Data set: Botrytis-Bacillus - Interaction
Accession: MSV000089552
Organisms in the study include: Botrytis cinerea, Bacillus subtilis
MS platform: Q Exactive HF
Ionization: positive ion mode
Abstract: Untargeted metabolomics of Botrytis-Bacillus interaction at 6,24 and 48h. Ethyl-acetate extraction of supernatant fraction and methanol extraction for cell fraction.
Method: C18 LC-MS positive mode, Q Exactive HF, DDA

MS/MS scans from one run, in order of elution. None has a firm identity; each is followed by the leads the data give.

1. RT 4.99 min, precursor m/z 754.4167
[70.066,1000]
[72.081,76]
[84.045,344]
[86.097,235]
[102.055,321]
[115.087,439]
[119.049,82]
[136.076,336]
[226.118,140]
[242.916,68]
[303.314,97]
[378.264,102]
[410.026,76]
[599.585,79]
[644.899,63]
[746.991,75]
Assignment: Ion formula probably C43H56N5O7+. (p = 0.66).
Assigned peaks: 70.066 C4H8N+ | 72.081 C4H10N+ | 84.045 C4H6NO+ | 86.097 C5H12N+ | 102.055 C4H8NO2+ | 115.087 C5H11N2O+ | 119.049 C8H7O+ | 136.076 C8H10NO+ | 226.118 C10H16N3O3+ | 378.264 C22H36NO4+

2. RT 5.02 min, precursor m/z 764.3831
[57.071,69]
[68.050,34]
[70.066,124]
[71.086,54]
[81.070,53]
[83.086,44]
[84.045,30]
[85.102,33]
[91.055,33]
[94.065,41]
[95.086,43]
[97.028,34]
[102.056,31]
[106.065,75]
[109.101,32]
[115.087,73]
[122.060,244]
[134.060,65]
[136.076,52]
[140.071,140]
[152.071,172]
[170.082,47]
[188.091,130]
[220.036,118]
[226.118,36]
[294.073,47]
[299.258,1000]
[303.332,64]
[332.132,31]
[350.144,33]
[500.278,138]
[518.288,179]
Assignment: By mass alone: 152.071 C8H10NO2+, 140.071 C7H10NO2+, 136.076 C8H10NO+, 122.060 C7H8NO+, 115.087 C5H11N2O+, 106.065 C7H8N+, 81.070 C6H9+, 71.086 C5H11+, 70.066 C4H8N+. Formula: undetermined. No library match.

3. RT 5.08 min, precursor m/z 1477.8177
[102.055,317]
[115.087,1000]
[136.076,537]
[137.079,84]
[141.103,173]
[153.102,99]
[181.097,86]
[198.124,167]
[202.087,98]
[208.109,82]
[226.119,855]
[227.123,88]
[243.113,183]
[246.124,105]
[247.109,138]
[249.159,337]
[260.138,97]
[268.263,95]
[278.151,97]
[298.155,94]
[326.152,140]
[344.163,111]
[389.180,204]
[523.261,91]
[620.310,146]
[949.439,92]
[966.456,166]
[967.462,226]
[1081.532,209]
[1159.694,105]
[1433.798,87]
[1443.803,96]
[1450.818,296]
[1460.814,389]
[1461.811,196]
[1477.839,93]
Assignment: Tentatively CCCCCCCCCCCCCCC(O)CC(=O)NC(CCC(=O)O)C(=O)NC(CCCN)C(=O)NC1Cc2ccc(cc2)OC(=O)C(C(C)CC)NC(=O)C(Cc2ccc(O)cc2)NC(=O)C(CCC(N)=O)NC(=O)C2CCCN2C(=O)C(C)NC(=O)C(CCC(=O)O)NC(=O)C(C(C)O)NC1=O or a related isomer (C73H112N12O20, [M+H]+). (p = 0.52).
Assigned peaks: 102.055 C4H8NO2+ | 115.087 C5H11N2O+ | 136.076 C8H10NO+ | 141.103 C7H13N2O+ | 153.102 C8H13N2O+ | 181.097 C9H13N2O2+ | 198.124 C9H16N3O2+ | 202.087 C12H12NO2+ | 208.109 C10H14N3O2+ | 226.119 C10H16N3O3+ | 243.113 C14H15N2O2+ | 246.124 C13H16N3O2+ | 247.109 C13H15N2O3+ | 260.138 C10H14N9+ | 278.151 C14H20N3O3+ | 298.155 C17H20N3O2+ | 326.152 C18H20N3O3+ | 344.163 C19H18N7+ | 1433.798 C71H109N12O19+ (loss of C2H4O) | 1477.839 precursor
Chance of each structure for C73H112N12O20 [M+H]+: CCC(C)CCCCCCCCCCC(O)CC(=O)NC(CCC(=O)O)C(=O)NC(CCCN)C(=O)NC1Cc2ccc(cc2)OC(=O)C(C(C)CC)NC(=O)C(Cc2ccc(O)cc2)NC(=O)C(CCC(N)=O)NC(=O)C2CCCN2C(=O)C(C)NC(=O)C(CCC(=O)O)NC(=O)C(C(C)O)NC1=O, p=0.18 | CCCCCCCCCCCCCCC(O)CC(=O)NC(CCC(=O)O)C(=O)NC(CCCN)C(=O)NC1Cc2ccc(cc2)OC(=O)C(C(C)CC)NC(=O)C(Cc2ccc(O)cc2)NC(=O)C(CCC(N)=O)NC(=O)C2CCCN2C(=O)C(C)NC(=O)C(CCC(=O)O)NC(=O)C(C(C)O)NC1=O, p=0.07 | CCCCCCCCCCCC(C)CCC(O)C(=O)NC(CCC(=O)O)C(=O)NC(CCCN)C(=O)NC1Cc2ccc(cc2)OC(=O)C(C(C)CC)NC(=O)C(Cc2ccc(O)cc2)NC(=O)C(CCC(N)=O)NC(=O)C2CCCN2C(=O)C(C)NC(=O)C(CCC(=O)O)NC(=O)C(C(C)O)NC1=O, p=0.04 | CCC(C)C1NC(=O)C(Cc2ccc(O)cc2)NC(=O)C(CCC(N)=O)NC(=O)C2CCCN2C(=O)C(C)NC(=O)C(CCC(=O)O)NC(=O)C(C(C)O)NC(=O)C(NC(=O)C(CCCN)NC(=O)C(CCC(=O)O)NC(=O)CC(O)CCCCCCCCCCCC(C)C)Cc2ccc(cc2)OC1=O (in silico), p=0.03 | SNA-60-367-4, CCC1NC(=O)C(CCC(=O)O)NC(=O)C(C(C)O)NC(=O)C(NC(=O)C(CCCN)NC(=O)C(CCC(=O)O)NC(=O)CC(O)CCCCCCCCCCC(C)C)Cc2ccc(cc2)OC(=O)C(C(C)CC)NC(=O)C(Cc2ccc(O)cc2)NC(=O)C(CCC(N)=O)NC(=O)C2CCCN2C1=O, p=0.03 | none of these, p=0.65

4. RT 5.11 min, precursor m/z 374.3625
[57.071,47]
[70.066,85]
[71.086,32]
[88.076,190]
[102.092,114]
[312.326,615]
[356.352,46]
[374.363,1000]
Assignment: Tentatively 2-[hexadecyl-[2-(2-hydroxyethoxy)ethyl]amino]ethanol, CCCCCCCCCCCCCCCCN(CCO)CCOCCO or a related isomer (C22H47NO3, [M+H]+). (p = 0.61).
Assigned peaks: 57.071 C4H9+ | 70.066 C4H8N+ | 71.086 C5H11+ | 88.076 C4H10NO+ | 102.092 C5H12NO+ | 312.326 C20H42NO+ (loss of C2H6O2) | 356.352 C22H46NO2+ (loss of H2O) | 374.363 precursor
Chance of each structure for C22H47NO3 [M+H]+: 2-[hexadecyl-[2-(2-hydroxyethoxy)ethyl]amino]ethanol, CCCCCCCCCCCCCCCCN(CCO)CCOCCO, p=0.61 | none of these, p=0.39

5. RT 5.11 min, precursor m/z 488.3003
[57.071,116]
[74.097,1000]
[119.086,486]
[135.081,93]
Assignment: Formula candidates: C28H42NO6+, score 0.88. Assuming C28H42NO6+: fragment formulas: 135.081 C9H11O+, 119.086 C9H11+, 74.097 C4H12N+, 57.071 C4H9+. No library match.

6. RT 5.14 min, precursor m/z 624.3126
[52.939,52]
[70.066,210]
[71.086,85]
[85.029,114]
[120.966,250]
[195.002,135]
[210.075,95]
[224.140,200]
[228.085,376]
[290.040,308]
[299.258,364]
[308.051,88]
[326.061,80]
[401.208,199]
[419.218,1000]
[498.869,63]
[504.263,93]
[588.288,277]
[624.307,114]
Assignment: By mass alone: 85.029 C4H5O2+, 71.086 C5H11+, 70.066 C4H8N+. Often a marker: 70.066 (proline immonium); isomers are possible. Formula: undetermined. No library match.

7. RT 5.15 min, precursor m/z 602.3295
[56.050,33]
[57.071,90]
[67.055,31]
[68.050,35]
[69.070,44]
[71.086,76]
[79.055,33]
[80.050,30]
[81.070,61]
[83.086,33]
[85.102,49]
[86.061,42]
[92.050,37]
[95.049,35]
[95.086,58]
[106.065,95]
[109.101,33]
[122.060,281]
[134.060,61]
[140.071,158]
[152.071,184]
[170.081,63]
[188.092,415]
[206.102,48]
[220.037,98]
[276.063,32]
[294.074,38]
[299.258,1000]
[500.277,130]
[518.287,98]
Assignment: By mass alone: 152.071 C8H10NO2+, 140.071 C7H10NO2+, 122.060 C7H8NO+, 106.065 C7H8N+, 95.086 C7H11+, 81.070 C6H9+, 71.086 C5H11+, 57.071 C4H9+. Formula candidates: C26H53NO12P+, score 0.47; C31H49NNaO9+, score 0.13. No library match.

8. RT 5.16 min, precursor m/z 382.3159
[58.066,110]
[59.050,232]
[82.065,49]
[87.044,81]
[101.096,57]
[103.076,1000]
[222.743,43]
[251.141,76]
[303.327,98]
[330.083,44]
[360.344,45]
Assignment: Ion formula probably C19H44NO6+. (p = 0.59).
Assigned peaks: 59.050 C3H7O+ | 87.044 C4H7O2+ | 101.096 C6H13O+ | 103.076 C5H11O2+
Chance of each structure for C19H40O6 [M+NH4]+: CCCCCCCCOCCOCCOCCOCCOCCOC, p=0.40 | none of these, p=0.60

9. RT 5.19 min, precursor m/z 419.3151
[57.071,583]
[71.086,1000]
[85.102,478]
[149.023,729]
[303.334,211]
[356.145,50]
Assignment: Likely formula C26H42O4 ([M+H]+, ion C26H43O4+). (p = 0.97).
Assigned peaks: 57.071 C4H9+ | 71.086 C5H11+ | 85.102 C6H13+ | 149.023 C8H5O3+
Chance of each structure for C26H42O4 [M+H]+: Diisononyl phthalate, CC(C)CCCCCCOC(=O)c1ccccc1C(=O)OCCCCCCC(C)C, p=0.30 | Bis(3,5,5-trimethylhexyl) phthalate, CC(CCOC(=O)c1ccccc1C(=O)OCCC(C)CC(C)(C)C)CC(C)(C)C, p=0.05 | bis(2,4-dimethylheptyl) benzene-1,2-dicarboxylate, CCCC(C)CC(C)COC(=O)c1ccccc1C(=O)OCC(C)CC(C)CCC, p=0.03 | none of these, p=0.62

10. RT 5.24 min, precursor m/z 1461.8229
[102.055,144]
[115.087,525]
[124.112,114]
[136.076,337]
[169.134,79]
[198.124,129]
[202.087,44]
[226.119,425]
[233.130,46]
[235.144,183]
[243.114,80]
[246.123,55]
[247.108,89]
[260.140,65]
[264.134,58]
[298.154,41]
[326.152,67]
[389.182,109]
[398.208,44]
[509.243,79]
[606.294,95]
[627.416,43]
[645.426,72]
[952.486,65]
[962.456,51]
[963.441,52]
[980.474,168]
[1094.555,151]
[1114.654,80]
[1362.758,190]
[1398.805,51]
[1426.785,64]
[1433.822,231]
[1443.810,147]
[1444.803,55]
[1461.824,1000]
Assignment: Likely formula C73H112N12O19 ([M+H]+, ion C73H113N12O19+). (p = 0.89).
Assigned peaks: 102.055 C4H8NO2+ | 115.087 C5H11N2O+ | 124.112 C8H14N+ | 136.076 C8H10NO+ | 169.134 C9H17N2O+ | 198.124 C9H16N3O2+ | 202.087 C12H12NO2+ | 226.119 C10H16N3O3+ | 233.130 C13H17N2O2+ | 235.144 C13H19N2O2+ | 243.114 C14H15N2O2+ | 247.108 C13H15N2O3+ | 260.140 C14H18N3O2+ | 298.154 C13H16N9+ | 398.208 C22H28N3O4+ | 1362.758 C68H104N11O18+ (loss of C5H9NO) | 1444.803 C73H110N11O19+ (loss of NH3) | 1461.824 precursor

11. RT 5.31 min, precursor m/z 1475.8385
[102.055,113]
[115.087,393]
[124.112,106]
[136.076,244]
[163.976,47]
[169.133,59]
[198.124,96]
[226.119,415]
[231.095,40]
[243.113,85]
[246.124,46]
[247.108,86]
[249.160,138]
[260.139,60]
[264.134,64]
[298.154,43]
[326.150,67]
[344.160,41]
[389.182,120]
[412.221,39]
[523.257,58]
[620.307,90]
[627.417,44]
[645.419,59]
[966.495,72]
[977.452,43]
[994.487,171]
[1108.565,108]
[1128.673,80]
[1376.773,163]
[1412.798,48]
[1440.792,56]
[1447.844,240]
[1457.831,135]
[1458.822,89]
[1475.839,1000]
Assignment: Likely formula C74H114N12O19 ([M+H]+, ion C74H115N12O19+). (p = 0.95).
Assigned peaks: 102.055 C4H8NO2+ | 115.087 C5H11N2O+ | 124.112 C8H14N+ | 136.076 C8H10NO+ | 169.133 C9H17N2O+ | 198.124 C9H16N3O2+ | 226.119 C10H16N3O3+ | 243.113 C14H15N2O2+ | 246.124 C13H16N3O2+ | 247.108 C13H15N2O3+ | 249.160 C14H21N2O2+ | 264.134 C13H18N3O3+ | 326.150 C18H20N3O3+ | 344.160 C18H22N3O4+ | 1376.773 C69H106N11O18+ (loss of C5H9NO) | 1447.844 C73H115N12O18+ (loss of CO) | 1457.831 C74H113N12O18+ (loss of H2O) | 1458.822 C74H112N11O19+ (loss of NH3) | 1475.839 precursor
Chance of each structure for C74H114N12O19 [M+H]+: SNA-60-367-17, CCC(C)C1N=C(O)C(Cc2ccc(O)cc2)N=C(O)C(CCC(N)=O)N=C(O)C2CCCN2C(=O)C(C(C)C)N=C(O)C(CCC(=O)O)N=C(O)C(C(C)O)N=C(O)C(NC(=O)C(CCCN)NC(=O)C(CCC(=O)O)NC(=O)CCCCCCCCCCCCC(C)C)Cc2ccc(cc2)OC1=O, p=0.19 | SNA-60-367-18, CCCCCCCCCCCCCCCC(=O)NC(CCC(=O)O)C(=O)NC(CCCN)C(=O)NC1Cc2ccc(cc2)OC(=O)C(C(C)CC)N=C(O)C(Cc2ccc(O)cc2)N=C(O)C(CCC(N)=O)N=C(O)C2CCCN2C(=O)C(C(C)C)N=C(O)C(CCC(=O)O)N=C(O)C(C(C)O)N=C1O, p=0.16 | none of these, p=0.65

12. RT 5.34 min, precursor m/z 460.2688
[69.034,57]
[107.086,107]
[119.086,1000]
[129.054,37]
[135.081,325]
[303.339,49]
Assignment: The ion is C26H38NO6+. A better scan would help confirm this. (p = 0.93).
Assigned peaks: 69.034 C4H5O+ | 107.086 C8H11+ | 119.086 C9H11+ | 135.081 C9H11O+

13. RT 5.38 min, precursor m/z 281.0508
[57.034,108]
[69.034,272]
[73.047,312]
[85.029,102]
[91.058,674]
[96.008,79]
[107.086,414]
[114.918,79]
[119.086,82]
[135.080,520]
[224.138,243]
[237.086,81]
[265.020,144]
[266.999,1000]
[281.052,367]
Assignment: Reads as siloxane background ion. (p = 0.95)

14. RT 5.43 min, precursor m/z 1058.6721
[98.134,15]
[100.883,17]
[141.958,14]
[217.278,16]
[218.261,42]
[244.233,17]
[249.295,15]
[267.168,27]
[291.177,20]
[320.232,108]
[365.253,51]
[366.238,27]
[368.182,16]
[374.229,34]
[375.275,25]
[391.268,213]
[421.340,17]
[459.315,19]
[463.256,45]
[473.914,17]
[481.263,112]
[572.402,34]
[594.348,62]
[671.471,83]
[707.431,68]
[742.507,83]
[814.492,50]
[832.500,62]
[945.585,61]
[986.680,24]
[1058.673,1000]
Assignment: Likely formula C53H93N7O13 ([M+Na]+, ion C53H93N7NaO13+). (p = 0.97).
Assigned peaks: 267.168 C12H24N2NaO3+ | 291.177 C10H23N6O4+ | 320.232 C16H31N3NaO2+ | 945.585 C50H81N4O13+ | 1058.673 precursor
Chance of each structure for C53H93N7O13 [M+Na]+: Surfactin C, CC(C)CCCCCCCCCC1CC(O)=NC(CCC(=O)O)C(O)=NC(CC(C)C)C(O)=NC(CC(C)C)C(O)=NC(C(C)C)C(O)=NC(CC(=O)O)C(O)=NC(CC(C)C)C(O)=NC(CC(C)C)C(=O)O1, p=0.18 | CC(C)CCCCCCCCCCC1OC(=O)C(CC(C)C)NC(=O)C(CC(C)C)NC(=O)C(CC(=O)O)NC(=O)C(C(C)C)NC(=O)C(CC(C)C)NC(=O)C(CC(C)C)NC(=O)C(CCC(=O)O)NC1=O, p=0.10 | CCCCCCCCCCCCC1CC(=O)NC(CCC(=O)O)C(=O)NC(CC(C)C)C(=O)NC(CC(C)C)C(=O)NC(C(C)C)C(=O)NC(CC(=O)O)C(=O)NC(CC(C)C)C(=O)NC(CC(C)C)C(=O)O1, p=0.07 | CCC(C)CCCCCCCCC1CC(O)=NC(CCC(=O)O)C(O)=NC(CC(C)C)C(O)=NC(CC(C)C)C(O)=NC(C(C)C)C(O)=NC(CC(=O)O)C(O)=NC(CC(C)C)C(O)=NC(CC(C)C)C(=O)O1, p=0.06 | CCC(C)CCCCCCCCC1CC(=O)NC(CCC(=O)O)C(=O)NC(CC(C)C)C(=O)NC(CC(C)C)C(=O)NC(C(C)C)C(=O)NC(CC(=O)O)C(=O)NC(CC(C)C)C(=O)NC(C(C)CC)C(=O)O1, p=0.05 | none of these, p=0.54

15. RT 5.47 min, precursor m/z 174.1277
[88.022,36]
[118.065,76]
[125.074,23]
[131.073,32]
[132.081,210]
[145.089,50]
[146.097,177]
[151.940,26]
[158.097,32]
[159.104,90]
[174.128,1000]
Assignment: [M+H]+ of C12H15N, probably 2,2,4-Trimethyl-1,2-dihydroquinoline, CC1=CC(C)(C)Nc2ccccc21. (p = 0.83).
Assigned peaks: 118.065 C8H8N+ (loss of C4H8) | 131.073 C9H9N+• | 132.081 C9H10N+ (loss of C3H6) | 145.089 C10H11N+• | 146.097 C10H12N+ (loss of C2H4) | 158.097 C11H12N+ (loss of CH4) | 159.104 C11H13N+• | 174.128 precursor
Chance of each structure for C12H15N [M+H]+: 2,2,4-Trimethyl-1,2-dihydroquinoline, CC1=CC(C)(C)Nc2ccccc21, p=0.83 | none of these, p=0.17

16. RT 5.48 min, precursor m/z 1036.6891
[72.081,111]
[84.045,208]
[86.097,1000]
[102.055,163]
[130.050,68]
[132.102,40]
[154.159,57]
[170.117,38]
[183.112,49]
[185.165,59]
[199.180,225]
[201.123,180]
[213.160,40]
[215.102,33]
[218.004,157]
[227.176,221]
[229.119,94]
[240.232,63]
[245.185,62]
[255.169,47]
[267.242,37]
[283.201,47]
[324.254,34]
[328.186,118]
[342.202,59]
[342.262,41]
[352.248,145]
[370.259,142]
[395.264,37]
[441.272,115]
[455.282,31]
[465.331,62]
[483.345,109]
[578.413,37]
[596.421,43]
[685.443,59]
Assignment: Likely formula C53H93N7O13 ([M+H]+, ion C53H94N7O13+). (p = 1.00).
Assigned peaks: 72.081 C4H10N+ | 84.045 C4H6NO+ | 86.097 C5H12N+ | 102.055 C4H8NO2+ | 130.050 C5H8NO3+ | 132.102 C6H14NO2+ | 154.159 C10H20N+ | 185.165 C10H21N2O+ | 199.180 C11H23N2O+ | 201.123 C9H17N2O3+ | 227.176 C12H23N2O2+ | 229.119 C10H17N2O4+ | 240.232 C15H30NO+ | 342.262 C15H32N7O2+ | 441.272 C21H37N4O6+ | 685.443 C39H61N2O8+
Chance of each structure for C53H93N7O13 [M+H]+: Surfactin C, CC(C)CCCCCCCCCC1CC(O)=NC(CCC(=O)O)C(O)=NC(CC(C)C)C(O)=NC(CC(C)C)C(O)=NC(C(C)C)C(O)=NC(CC(=O)O)C(O)=NC(CC(C)C)C(O)=NC(CC(C)C)C(=O)O1, p=0.30 | CCCCCCCCCCCCC1CC(=O)NC(CCC(=O)O)C(=O)NC(CC(C)C)C(=O)NC(CC(C)C)C(=O)NC(C(C)C)C(=O)NC(CC(=O)O)C(=O)NC(CC(C)C)C(=O)NC(CC(C)C)C(=O)O1, p=0.15 | CC(C)CCCCCCCCCCC1OC(=O)C(CC(C)C)NC(=O)C(CC(C)C)NC(=O)C(CC(=O)O)NC(=O)C(C(C)C)NC(=O)C(CC(C)C)NC(=O)C(CC(C)C)NC(=O)C(CCC(=O)O)NC1=O, p=0.07 | CCC(C)CCCCCCCCC1CC(O)=NC(CCC(=O)O)C(O)=NC(CC(C)C)C(O)=NC(CC(C)C)C(O)=NC(C(C)C)C(O)=NC(CC(=O)O)C(O)=NC(CC(C)C)C(O)=NC(CC(C)C)C(=O)O1, p=0.06 | CCC(C)CCCCCCCCC1CC(=O)NC(CCC(=O)O)C(=O)NC(CC(C)C)C(=O)NC(CC(C)C)C(=O)NC(C(C)C)C(=O)NC(CC(=O)O)C(=O)NC(CC(C)C)C(=O)NC(C(C)CC)C(=O)O1, p=0.05 | none of these, p=0.37
